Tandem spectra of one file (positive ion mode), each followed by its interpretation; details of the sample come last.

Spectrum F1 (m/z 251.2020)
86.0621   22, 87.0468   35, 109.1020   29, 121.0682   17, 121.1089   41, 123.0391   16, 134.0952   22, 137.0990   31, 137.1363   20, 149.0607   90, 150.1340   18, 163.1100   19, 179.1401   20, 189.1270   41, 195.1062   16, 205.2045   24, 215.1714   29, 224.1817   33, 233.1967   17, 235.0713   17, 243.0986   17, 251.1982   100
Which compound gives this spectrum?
Tentative composition C16H27O2+. A better scan would help confirm this. Much of the strong signal is not assigned to this ion. RT = 4.2 min

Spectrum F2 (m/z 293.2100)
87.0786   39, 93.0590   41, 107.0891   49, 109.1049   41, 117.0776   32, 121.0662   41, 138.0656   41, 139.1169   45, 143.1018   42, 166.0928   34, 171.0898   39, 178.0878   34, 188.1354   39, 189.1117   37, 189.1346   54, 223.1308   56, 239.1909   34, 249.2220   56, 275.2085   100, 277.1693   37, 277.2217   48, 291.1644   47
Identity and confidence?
Neutral losses: CO2 to 249.2220. RT = 4.0 min

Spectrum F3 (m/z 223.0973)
85.0669   3, 119.0778   2, 121.0328   2, 126.0861   1, 135.1206   2, 148.9647   3, 148.9858   3, 149.0245   41 <C8H5O3+>, 150.0261   3, 154.1203   2, 164.0808   2, 165.1564   1, 167.0361   2, 177.0014   2, 177.0553   100 <C10H9O3+>, 177.1322   2, 178.0584   10, 183.2181   1, 223.0991   3 <precursor>
Best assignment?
[M+H]+ of C12H14O4, probably Diethyl phthalate, CCOC(=O)c1ccccc1C(=O)OCC. A better scan would help confirm this. (p = 0.75). RT = 4.7 min.
Ranked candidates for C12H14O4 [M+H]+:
Diethyl phthalate, CCOC(=O)c1ccccc1C(=O)OCC, p=0.75
3,3-diethoxy-2-benzofuran-1-one, CCOC1(OCC)OC(=O)c2ccccc21, p=0.06
none of these, p=0.19

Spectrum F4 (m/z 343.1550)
105.0313   10, 109.1030   9 <C8H13+>, 154.1284   9, 163.0755   100 <C10H11O2+>, 164.0773   13, 165.1199   7, 169.1268   7, 170.1207   8, 172.1395   8, 189.0964   8, 203.1442   7 <C14H19O+>, 209.1215   13, 227.1164   8, 228.1340   8, 259.1767   6, 263.2170   7, 265.1138   7, 290.1844   8, 296.2247   13, 309.2094   6, 325.2014   15, 326.1606   10
What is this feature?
[M+H]+ of C20H22O5; a weak lead is Di(propylene glycol) dibenzoate, CC(COCC(C)OC(=O)c1ccccc1)OC(=O)c1ccccc1 or something close to it. (p = 0.58). RT = 4.4 min.
Ranked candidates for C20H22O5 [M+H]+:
Di(propylene glycol) dibenzoate, CC(COCC(C)OC(=O)c1ccccc1)OC(=O)c1ccccc1, p=0.43
none of these, p=0.57

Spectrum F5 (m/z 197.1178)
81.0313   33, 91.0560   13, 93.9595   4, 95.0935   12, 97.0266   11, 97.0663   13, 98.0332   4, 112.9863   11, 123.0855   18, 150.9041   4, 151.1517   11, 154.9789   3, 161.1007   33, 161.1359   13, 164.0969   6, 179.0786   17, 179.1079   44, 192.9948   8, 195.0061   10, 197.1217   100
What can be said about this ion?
Neutral losses: H2O to 179.1079. Fragments with one fitting formula: 97.0663 C6H9O+. RT = 5.1 min

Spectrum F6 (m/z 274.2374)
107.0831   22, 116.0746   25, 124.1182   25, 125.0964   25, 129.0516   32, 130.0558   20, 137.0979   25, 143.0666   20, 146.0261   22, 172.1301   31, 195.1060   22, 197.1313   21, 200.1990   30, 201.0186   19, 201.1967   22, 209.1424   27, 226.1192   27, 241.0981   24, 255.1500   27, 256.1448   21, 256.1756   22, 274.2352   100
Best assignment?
Tentative composition C15H32NO3+. A better scan would help confirm this. Much of the strong signal is not assigned to this ion. RT = 3.8 min

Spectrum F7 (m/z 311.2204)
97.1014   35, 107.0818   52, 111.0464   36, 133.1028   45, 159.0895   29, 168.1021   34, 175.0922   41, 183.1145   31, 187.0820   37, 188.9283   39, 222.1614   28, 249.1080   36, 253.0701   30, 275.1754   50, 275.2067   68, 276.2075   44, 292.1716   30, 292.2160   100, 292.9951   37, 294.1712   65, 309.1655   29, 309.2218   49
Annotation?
Tentative composition C18H31O4+. A better scan would help confirm this. Much of the strong signal is not assigned to this ion. RT = 3.6 min

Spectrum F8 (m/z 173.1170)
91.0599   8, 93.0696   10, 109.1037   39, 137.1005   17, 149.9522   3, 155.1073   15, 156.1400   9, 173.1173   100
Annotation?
The ion is C9H17O3+. A better scan would help confirm this. RT = 4.2 min

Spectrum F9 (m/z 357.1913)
97.1003   7 <C7H13+>, 123.0710   9, 125.0955   30 <C8H13O+>, 135.1160   8 <C10H15+>, 153.0894   15, 163.0781   11, 168.1020   24 <C9H14NO2+>, 168.1353   8, 171.1073   12, 172.1668   17, 183.0974   7, 184.1371   10, 189.1120   100 <C10H13N4+>, 190.1181   8, 202.1462   7, 211.0958   14, 283.1927   17 <C17H23N4+>, 294.1690   8, 311.2206   8, 320.1993   8, 339.1806   19 <C19H23N4O2+>, 355.2649   7
Best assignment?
Tentative composition C19H25N4O3+. (p = 0.58). RT = 4.4 min.
Ranked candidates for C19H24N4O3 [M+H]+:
COc1cc(C(C)(C)C#Cc2c(C)nc(N)nc2N)cc(OC)c1OC, p=0.38
CCC(C#Cc1c(C)nc(N)nc1N)c1cc(OC)c(OC)c(OC)c1, p=0.06
none of these, p=0.56

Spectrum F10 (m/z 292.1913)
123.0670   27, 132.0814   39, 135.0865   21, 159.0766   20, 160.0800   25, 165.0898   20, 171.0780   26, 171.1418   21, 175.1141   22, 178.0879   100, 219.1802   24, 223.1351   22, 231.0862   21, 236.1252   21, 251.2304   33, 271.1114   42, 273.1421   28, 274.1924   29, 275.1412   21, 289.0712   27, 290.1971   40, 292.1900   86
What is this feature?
Tentative composition C17H26NO3+. A better scan would help confirm this. Much of the strong signal is not assigned to this ion. RT = 3.7 min

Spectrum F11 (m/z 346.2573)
97.1031   7, 113.0951   86 <C7H13O+>, 114.0978   10, 156.1369   100 <C9H18NO+>, 157.1411   8, 169.1207   6 <C10H17O2+>, 173.1128   7, 189.1170   5, 196.1339   24, 200.1662   5 <C11H22NO2+>, 211.1283   8, 214.1380   13, 218.1411   7 <C10H20NO4+>, 275.1967   11, 293.2137   24 <C18H29O3+>, 294.2080   5 <C17H28NO3+>, 295.2182   6, 310.2325   7, 311.2206   15 <C18H31O4+>, 328.2466   8 <C18H34NO4+>, 329.2313   5 <C18H33O5+>, 346.2571   38 <precursor>
Annotation?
Tentative composition C18H36NO5+. (p = 0.58). RT = 4.1 min

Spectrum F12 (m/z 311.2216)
93.0622   8, 99.0767   9, 107.0852   8 <C8H11+>, 147.1180   9 <C11H15+>, 149.0597   13 <C9H9O2+>, 159.1131   10, 163.1146   16, 175.0995   15, 177.1255   24, 181.1246   10, 189.1169   11, 257.1908   11 <C18H25O+>, 275.1981   86 <C18H27O2+>, 276.2004   12, 291.1951   17, 292.1985   12, 293.2110   100 <C18H29O3+>, 294.2165   21, 295.1526   8, 309.2090   20, 309.2512   38, 311.2232   30 <precursor>
Which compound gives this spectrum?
Likely formula C18H30O4 ([M+H]+, ion C18H31O4+). Likely class: Fatty Acyls. (p = 0.80). RT = 4.3 min

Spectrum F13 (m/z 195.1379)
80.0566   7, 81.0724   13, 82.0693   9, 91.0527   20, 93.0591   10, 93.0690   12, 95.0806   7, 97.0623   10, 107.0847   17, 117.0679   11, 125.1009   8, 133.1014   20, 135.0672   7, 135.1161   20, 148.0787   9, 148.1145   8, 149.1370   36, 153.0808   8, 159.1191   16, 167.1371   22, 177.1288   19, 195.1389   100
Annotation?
Likely formula C12H18O2 ([M+H]+, ion C12H19O2+). RT = 4.2 min

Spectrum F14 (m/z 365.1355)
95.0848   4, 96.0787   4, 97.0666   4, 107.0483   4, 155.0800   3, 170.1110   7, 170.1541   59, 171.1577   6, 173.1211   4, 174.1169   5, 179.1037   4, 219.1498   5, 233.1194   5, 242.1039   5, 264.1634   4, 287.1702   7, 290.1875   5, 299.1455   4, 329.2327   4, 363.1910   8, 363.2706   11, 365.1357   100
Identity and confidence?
The ion is C20H22NaO5+. This ion alone may not settle the call. RT = 4.0 min

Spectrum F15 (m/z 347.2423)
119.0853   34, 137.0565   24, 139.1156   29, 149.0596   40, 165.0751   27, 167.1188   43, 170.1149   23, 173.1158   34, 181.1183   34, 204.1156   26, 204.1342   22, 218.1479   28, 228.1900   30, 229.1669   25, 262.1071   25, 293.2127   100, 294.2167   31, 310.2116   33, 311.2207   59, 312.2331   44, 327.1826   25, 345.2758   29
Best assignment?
Candidate ion formulas, none certain: C18H35O6+ (score 0.32, explains 55%). Neutral losses: 2 H2O to 311.2207, 3 H2O to 293.2127. RT = 4.0 min

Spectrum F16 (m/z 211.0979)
93.0710   4 <C7H9+>, 97.1008   5 <C7H13+>, 98.9726   6, 98.9874   12, 101.0598   3, 105.0340   42 <C7H5O+>, 109.0825   4, 133.0947   5, 148.9819   4, 149.0277   3, 149.0609   100 <C9H9O2+>, 149.9549   3, 150.0679   5, 155.1086   3, 166.1362   3, 168.1387   3, 170.0786   4, 175.1195   8, 179.0590   4, 192.1128   6, 193.1148   4, 211.0968   7 <precursor>
Identity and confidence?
Tentative composition C11H15O4+. (p = 0.58). RT = 3.9 min.
Ranked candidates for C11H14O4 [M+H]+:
2-(2-Hydroxyethoxy)ethyl benzoate, O=C(OCCOCCO)c1ccccc1, p=0.38
2-(methoxymethoxy)ethyl benzoate, COCOCCOC(=O)c1ccccc1, p=0.13
none of these, p=0.49

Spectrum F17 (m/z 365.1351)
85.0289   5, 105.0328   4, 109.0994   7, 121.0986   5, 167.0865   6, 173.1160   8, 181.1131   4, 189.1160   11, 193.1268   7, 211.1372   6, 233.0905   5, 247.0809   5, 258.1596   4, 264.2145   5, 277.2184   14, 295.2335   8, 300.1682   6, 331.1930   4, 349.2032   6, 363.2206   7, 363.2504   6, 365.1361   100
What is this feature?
Fragments with one fitting formula: 85.0289 C4H5O2+. RT = 4.4 min

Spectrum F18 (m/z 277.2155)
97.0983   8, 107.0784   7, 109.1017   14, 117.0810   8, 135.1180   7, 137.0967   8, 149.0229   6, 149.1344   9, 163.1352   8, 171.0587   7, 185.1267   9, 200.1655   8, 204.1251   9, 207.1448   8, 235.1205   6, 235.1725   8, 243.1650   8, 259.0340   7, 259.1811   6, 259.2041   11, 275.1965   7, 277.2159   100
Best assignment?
Tentative composition C18H29O2+. RT = 4.4 min

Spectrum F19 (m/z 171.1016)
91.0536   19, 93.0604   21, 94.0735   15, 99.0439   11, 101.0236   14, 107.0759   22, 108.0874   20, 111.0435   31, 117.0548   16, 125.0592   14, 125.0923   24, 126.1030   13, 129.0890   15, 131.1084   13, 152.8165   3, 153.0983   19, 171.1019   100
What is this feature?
Likely formula C9H14O3 ([M+H]+, ion C9H15O3+). RT = 4.1 min

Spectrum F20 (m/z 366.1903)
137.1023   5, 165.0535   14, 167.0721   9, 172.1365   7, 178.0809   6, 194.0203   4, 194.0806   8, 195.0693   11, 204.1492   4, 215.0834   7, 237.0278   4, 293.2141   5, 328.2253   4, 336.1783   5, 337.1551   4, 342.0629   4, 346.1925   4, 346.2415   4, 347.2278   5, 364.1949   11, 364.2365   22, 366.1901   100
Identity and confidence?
Neutral losses: CH2O to 336.1783. RT = 3.6 min

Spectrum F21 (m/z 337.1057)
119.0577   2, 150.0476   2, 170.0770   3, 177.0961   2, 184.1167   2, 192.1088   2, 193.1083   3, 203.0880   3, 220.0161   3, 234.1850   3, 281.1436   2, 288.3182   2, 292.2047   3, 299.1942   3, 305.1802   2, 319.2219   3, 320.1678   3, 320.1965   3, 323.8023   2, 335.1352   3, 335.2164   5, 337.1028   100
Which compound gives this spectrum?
Tentative composition C18H18NaO5+. This ion alone may not settle the call. RT = 4.2 min

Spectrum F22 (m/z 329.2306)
95.0854   8 <C7H11+>, 113.0976   9 <C7H13O+>, 140.1125   10, 149.0576   9, 157.1198   13, 159.1142   8, 173.1223   11, 189.1114   16 <C9H17O4+>, 193.1216   20, 194.1242   10, 211.1037   25, 211.1348   100 <C12H19O3+>, 212.1350   12, 275.1678   8, 275.2038   9 <C18H27O2+>, 277.2162   11, 293.2114   56 <C18H29O3+>, 294.2153   24, 295.2293   12, 311.2209   35 <C18H31O4+>, 312.2195   7, 327.2243   11
Which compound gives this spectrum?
Tentative composition C18H33O5+. (p = 0.86). RT = 4.4 min

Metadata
Organism or sample type: Homo sapiens
MS platform: maXis
Study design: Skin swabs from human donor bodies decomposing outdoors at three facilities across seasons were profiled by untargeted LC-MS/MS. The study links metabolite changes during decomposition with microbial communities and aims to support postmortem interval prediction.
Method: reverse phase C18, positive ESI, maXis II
Extract: 80% methanol
Treatment: decomposition of donor body outdoors
Material: skin swab
Clinical group: deceased
Study: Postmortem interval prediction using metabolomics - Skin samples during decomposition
